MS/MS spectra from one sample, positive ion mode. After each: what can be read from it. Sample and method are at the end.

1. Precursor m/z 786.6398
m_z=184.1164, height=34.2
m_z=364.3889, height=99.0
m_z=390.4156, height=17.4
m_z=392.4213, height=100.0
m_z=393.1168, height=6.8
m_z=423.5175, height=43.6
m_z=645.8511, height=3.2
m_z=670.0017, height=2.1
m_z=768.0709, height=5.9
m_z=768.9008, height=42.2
Composition C45H89NO7P+; not identified further. This scan alone may not settle the call. Some main peaks are unassigned, so the spectrum may be mixed. RT 3935 s.

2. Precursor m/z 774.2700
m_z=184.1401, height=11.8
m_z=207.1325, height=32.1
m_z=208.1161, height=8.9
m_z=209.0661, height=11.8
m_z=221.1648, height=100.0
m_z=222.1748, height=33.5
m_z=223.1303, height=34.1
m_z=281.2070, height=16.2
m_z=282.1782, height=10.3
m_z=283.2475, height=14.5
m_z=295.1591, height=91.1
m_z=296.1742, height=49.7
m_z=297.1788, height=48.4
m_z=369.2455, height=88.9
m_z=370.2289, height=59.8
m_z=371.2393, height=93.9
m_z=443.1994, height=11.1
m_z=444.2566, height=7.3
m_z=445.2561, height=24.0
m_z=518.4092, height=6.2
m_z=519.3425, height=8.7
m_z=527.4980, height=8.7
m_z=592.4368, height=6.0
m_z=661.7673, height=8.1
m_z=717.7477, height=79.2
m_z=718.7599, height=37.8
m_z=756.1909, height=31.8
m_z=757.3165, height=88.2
Reads as siloxane background ion. This scan alone may not settle the call. Estimated probability 0.93. RT 3937 s.

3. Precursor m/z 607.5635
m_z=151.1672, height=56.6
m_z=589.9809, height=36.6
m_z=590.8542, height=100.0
Composition C39H75O4+; not identified further. This scan alone may not settle the call. RT 3938 s.

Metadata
Species: Homo sapiens
Acquired on: LTQ Orbitrap Velos
Time: 12 h
Treatment: icMERS-CoV infection
Method: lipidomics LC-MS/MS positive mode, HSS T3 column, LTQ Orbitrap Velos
Material: primary human airway epithelial cells
Data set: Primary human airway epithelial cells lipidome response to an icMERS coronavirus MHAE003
